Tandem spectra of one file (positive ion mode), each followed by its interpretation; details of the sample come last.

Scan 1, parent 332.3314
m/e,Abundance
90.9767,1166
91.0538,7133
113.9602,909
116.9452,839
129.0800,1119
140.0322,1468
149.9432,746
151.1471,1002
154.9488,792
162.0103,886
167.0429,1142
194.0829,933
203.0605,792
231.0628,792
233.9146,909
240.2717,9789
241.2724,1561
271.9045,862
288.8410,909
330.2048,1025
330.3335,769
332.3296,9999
Ion formula C23H42N+; adduct and structure open. tR 6.2 min.

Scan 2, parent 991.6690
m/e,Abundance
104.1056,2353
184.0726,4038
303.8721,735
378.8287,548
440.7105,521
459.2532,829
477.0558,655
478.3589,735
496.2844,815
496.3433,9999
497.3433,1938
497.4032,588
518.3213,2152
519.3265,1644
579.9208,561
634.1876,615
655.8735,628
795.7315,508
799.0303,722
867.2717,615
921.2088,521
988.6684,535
Ion formula C48H101N2O14P2+; adduct and structure open. A better scan would help confirm this. Estimated probability 0.94. tR 6.2 min.
Peak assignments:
184.0726: C5H15NO4P+
496.3433: C31H46NO4+

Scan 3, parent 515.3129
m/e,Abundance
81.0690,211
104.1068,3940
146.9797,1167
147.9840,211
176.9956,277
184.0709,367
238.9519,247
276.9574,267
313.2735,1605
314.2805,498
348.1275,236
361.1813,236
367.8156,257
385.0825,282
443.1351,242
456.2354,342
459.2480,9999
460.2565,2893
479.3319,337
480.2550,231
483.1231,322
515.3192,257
Fragments with one fitting formula: 104.1068 C5H14NO+. Possible markers: 104.1068 (choline). Candidate ion formulas, none certain: C29H43N2O6+, score 0.11. tR 6.2 min.

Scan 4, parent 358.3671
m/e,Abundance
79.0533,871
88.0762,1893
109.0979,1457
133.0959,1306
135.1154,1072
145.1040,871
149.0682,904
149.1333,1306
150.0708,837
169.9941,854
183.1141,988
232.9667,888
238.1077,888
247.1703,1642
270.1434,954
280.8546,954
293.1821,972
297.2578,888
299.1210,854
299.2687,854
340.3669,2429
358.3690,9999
Tentative composition C22H48NO2+. A better scan would help confirm this. tR 6.3 min.

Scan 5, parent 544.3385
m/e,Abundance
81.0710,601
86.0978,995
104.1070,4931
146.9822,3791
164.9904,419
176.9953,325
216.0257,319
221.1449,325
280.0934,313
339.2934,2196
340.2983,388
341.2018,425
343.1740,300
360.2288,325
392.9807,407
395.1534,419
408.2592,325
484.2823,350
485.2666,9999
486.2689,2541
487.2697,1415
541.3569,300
Ion formula C26H52NNaO7P+; adduct and structure open. tR 6.3 min.

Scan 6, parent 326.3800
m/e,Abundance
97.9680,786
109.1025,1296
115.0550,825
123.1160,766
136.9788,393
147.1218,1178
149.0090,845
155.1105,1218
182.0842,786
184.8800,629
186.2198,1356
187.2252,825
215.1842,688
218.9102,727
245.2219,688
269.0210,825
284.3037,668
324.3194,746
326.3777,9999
Ion formula C22H48N+; adduct and structure open. A better scan would help confirm this. tR 6.4 min.

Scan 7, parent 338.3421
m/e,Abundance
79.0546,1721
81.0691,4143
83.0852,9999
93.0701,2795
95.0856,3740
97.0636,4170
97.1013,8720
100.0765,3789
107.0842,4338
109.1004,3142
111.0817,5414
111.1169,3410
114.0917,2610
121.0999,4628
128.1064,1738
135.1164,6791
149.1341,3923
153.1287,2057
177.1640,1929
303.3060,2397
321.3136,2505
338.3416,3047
Likely formula C22H43NO ([M+H]+, ion C22H44NO+). Estimated probability 0.96. tR 6.4 min.
Peak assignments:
79.0546: C6H7+
81.0691: C6H9+
83.0852: C6H11+
93.0701: C7H9+
95.0856: C7H11+
97.1013: C7H13+
100.0765: C5H10NO+
109.1004: C8H13+
111.1169: C8H15+
114.0917: C6H12NO+
128.1064: C7H14NO+
135.1164: C10H15+
177.1640: C13H21+
303.3060: C22H39+
338.3416: precursor

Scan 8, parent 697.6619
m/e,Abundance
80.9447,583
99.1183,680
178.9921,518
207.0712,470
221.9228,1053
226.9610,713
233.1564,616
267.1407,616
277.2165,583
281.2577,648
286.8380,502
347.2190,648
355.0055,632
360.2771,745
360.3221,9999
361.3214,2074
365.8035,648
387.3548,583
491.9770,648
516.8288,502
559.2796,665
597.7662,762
Tentative composition C44H86N2NaO2+. A better scan would help confirm this. tR 6.4 min.

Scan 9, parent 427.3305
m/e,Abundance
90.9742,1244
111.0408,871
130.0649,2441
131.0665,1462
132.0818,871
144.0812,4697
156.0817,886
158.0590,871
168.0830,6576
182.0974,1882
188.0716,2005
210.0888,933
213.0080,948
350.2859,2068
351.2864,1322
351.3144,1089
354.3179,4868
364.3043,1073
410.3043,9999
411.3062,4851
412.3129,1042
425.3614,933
Tentative composition C27H43N2O2+. A better scan would help confirm this. tR 6.4 min.

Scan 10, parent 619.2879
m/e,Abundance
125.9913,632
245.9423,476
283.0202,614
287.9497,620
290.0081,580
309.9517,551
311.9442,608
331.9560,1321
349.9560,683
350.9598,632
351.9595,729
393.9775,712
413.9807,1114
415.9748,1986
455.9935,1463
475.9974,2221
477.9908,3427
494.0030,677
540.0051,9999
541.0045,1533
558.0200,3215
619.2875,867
Tentative composition C27H49NaO12P+. This ion alone may not settle the call. Some main peaks are unassigned, so the spectrum may be mixed. tR 6.5 min.

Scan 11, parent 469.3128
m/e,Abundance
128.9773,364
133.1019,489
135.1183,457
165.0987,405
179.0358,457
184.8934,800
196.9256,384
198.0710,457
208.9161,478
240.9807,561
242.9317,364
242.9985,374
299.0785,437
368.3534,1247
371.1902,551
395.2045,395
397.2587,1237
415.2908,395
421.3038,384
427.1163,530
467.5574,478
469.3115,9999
Fragments with one fitting formula: 133.1019 C10H13+. tR 6.5 min.

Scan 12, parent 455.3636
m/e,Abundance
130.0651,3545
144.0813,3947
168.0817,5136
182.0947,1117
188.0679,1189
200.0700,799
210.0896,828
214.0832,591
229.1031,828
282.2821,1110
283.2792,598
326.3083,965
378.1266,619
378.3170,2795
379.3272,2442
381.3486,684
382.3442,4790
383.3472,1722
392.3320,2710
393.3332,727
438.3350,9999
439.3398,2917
Tentative composition C29H47N2O2+. A better scan would help confirm this. Estimated probability 0.78. tR 6.6 min.
Peak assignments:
130.0651: C9H8N+
144.0813: C10H10N+
168.0817: C12H10N+
200.0700: C12H10NO2+
378.3170: C27H40N+
392.3320: C28H42N+
438.3350: C29H44NO2+

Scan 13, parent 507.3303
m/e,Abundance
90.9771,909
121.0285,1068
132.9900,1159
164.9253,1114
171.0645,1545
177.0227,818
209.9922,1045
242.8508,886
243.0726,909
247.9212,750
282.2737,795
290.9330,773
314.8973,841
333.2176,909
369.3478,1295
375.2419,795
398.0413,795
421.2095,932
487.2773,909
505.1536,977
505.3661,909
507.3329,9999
Tentative composition C29H47O7+. A better scan would help confirm this. tR 6.7 min.

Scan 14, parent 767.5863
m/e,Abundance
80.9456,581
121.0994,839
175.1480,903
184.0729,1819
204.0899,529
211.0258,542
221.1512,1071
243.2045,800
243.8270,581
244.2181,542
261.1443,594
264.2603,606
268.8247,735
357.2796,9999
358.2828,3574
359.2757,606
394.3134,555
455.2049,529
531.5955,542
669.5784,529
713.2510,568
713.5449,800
Likely formula C48H78O7 ([M+H]+, ion C48H79O7+). A better scan would help confirm this. Estimated probability 0.75. tR 6.7 min.
Possible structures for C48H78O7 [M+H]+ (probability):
CC(CCC(=O)OC1CCC2(C)C(C1)CC(O)C1C2CCC2(C)C(C(C)CCC(=O)O)CCC12)C1CCC2C3C(O)CC4CC(O)CCC4(C)C3CCC12C (0.12)
CC(CCC(=O)OC1CCC2(C)C(C1)CC(O)C1C2CCC2(C)C(C(C)CCC(=O)O)CCC12)C1CCC2C3CC(O)C4CC(O)CCC4(C)C3CCC12C (0.03)
something else (0.85)
Peak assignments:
175.1480: C13H19+
184.0729: C9H12O4+•
357.2796: C24H37O2+

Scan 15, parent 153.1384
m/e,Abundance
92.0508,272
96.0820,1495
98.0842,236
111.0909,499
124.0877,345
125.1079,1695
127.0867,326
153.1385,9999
Ion formula C9H17N2+; adduct and structure open. A better scan would help confirm this. tR 6.7 min.

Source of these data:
Organism: Clostridium cadaveris
Instrument: maXis
Preparation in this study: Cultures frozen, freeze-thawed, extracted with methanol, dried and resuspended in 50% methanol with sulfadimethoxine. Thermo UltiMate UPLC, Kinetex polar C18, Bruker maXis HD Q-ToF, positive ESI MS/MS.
Strain: Clostridium cadaveris CC44_001G
Extract: methanol
Method: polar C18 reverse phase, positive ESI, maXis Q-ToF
Time: 72 h anaerobic incubation
Material: bacterial culture
Medium: fecal culture medium with bile salts
Study: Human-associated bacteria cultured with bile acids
